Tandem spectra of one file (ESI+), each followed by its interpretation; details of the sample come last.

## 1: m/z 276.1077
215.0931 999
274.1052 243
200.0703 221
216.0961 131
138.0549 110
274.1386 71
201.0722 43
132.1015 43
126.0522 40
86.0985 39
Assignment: C12H14N5O3+; most likely C12H13N5O3 as [M+H]+. No structure assigned. Retention 0.4 min.
Fragment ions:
  138.0549 = C7H8NO2+
  215.0931 = C11H11N4O+

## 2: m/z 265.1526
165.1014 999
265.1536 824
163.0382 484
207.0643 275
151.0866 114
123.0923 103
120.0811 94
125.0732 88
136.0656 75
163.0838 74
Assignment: Ion formula probably C14H21N2O3+. This scan alone may not settle the call. Retention 1.0 min.
Fragment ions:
  120.0811 = C8H10N+
  123.0923 = C7H11N2+
  151.0866 = C8H11N2O+
  163.0382 = C9H7O3+
  165.1014 = C9H13N2O+
  265.1536 = C14H21N2O3+ precursor

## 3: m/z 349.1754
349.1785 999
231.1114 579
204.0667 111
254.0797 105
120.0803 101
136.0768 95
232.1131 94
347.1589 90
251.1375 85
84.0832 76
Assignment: Small ions: 120.0803 C8H10N+. Often a marker: 120.0803 (phenylalanine immonium); isomers are possible. Formula candidates: C18H25N2O5+ (score 0.11, explains 67%). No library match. Retention 2.7 min.

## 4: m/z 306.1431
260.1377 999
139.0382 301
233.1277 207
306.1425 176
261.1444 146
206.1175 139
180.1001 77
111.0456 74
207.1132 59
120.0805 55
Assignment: Ion formula probably C15H20N3O4+. Retention 2.8 min.
Fragment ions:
  120.0805 = C8H10N+
  139.0382 = C7H7O3+
  206.1175 = C12H16NO2+
  207.1132 = C11H15N2O2+
  233.1277 = C13H17N2O2+
  260.1377 = C14H18N3O2+
  306.1425 = C15H20N3O4+ precursor

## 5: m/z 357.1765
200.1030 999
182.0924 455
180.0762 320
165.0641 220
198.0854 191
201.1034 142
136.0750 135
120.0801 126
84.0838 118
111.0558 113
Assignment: Small ions: 120.0801 C8H10N+, 111.0558 C5H7N2O+. No confident formula. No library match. Retention 2.9 min.

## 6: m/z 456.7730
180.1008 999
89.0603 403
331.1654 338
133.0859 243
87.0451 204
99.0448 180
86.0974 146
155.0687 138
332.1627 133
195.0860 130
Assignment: Small ions: 99.0448 C5H7O2+, 89.0603 C4H9O2+. Often a marker: 89.0603 (polyethylene glycol unit); isomers are possible. No confident formula. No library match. Retention 3.8 min.

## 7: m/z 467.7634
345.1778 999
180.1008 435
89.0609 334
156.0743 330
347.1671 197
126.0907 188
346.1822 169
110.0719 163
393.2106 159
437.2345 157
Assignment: No confident formula. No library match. Retention 3.8 min.

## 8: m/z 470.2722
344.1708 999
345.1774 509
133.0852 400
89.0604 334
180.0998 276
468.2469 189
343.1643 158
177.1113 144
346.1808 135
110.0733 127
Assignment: Small ions: 89.0604 C4H9O2+. Often a marker: 89.0604 (polyethylene glycol unit); isomers are possible. No confident formula. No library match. Retention 3.9 min.

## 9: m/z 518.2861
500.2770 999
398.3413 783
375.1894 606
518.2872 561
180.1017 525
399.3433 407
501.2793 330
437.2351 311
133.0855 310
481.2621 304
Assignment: Precursor loses H2O to 500.2770. No confident formula. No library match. Retention 4.1 min.

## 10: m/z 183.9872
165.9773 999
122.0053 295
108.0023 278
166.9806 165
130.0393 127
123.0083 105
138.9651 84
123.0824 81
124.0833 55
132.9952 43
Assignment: Tentatively 2-hydroxysulfanyl-1,3-benzothiazole, OSc1nc2ccccc2s1 (C7H5NOS2, [M+H]+). Retention 4.1 min.
Fragment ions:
  108.0023 = C6H4S+•
  122.0053 = C6H4NS+
  165.9773 = C7H4NS2+
Ranked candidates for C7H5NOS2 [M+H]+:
  2-hydroxysulfanyl-1,3-benzothiazole, OSc1nc2ccccc2s1 (0.59)
  none of these (0.41)

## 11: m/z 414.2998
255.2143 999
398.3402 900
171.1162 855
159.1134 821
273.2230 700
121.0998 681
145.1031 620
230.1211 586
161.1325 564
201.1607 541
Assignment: Ion formula probably C26H40NO3+. Some main peaks are unassigned, so the spectrum may be mixed. Retention 5.1 min.

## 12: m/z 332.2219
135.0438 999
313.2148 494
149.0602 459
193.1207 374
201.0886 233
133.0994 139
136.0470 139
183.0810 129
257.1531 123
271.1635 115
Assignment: Ion formula probably C20H30NO3+. Retention 6.6 min.
Fragment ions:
  135.0438 = C8H7O2+
  149.0602 = C9H9O2+
  193.1207 = C12H17O2+
  257.1531 = C17H21O2+

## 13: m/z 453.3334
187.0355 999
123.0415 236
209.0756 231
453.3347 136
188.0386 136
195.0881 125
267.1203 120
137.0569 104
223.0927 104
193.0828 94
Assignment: No confident formula. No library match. Retention 10.1 min.

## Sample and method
Sample origin: Homo sapiens
Acquired on: maXis
Preparation in this study: Fecal extracts analysed by C18 reversed-phase UHPLC with positive-mode LC-MS/MS on a Bruker maXis Impact.
Sample: time: baseline; method: C18 RP-UHPLC, positive mode, Bruker maXis Impact; material: feces; treatment: baseline before ketone supplementation
Project: OSU - STAK - Human Fecal Samples - Ketone Supplementation
Tags: fecal, ketone, human
Repository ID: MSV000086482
